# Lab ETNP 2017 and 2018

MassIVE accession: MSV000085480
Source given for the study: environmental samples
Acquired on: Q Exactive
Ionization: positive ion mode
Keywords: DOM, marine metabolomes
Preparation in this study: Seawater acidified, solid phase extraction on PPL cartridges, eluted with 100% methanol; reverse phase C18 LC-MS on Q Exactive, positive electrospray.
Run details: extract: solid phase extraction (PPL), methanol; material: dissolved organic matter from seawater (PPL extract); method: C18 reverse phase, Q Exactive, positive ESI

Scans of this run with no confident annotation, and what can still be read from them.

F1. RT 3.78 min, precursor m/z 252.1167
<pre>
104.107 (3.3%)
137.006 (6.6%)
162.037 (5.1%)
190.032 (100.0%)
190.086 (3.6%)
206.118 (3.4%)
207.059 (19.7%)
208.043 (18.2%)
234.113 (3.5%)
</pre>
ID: Precursor loses C2H7N to 207.059. Candidate ion formulas, none certain: C12H18N3OS+ (33% of fragment height).

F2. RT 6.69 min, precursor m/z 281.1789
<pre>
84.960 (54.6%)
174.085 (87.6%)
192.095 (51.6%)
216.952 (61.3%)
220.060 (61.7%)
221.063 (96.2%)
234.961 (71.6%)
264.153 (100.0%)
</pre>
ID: The ion is C12H26NO6+. The selected precursor is its M+1 isotope peak.

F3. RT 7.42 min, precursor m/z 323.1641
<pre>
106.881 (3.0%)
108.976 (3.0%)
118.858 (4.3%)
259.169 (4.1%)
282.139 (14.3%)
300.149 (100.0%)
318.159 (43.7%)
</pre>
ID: Tentative composition C21H23O3+. May be an in-source fragment. Some main peaks are unassigned, so the spectrum may be mixed.
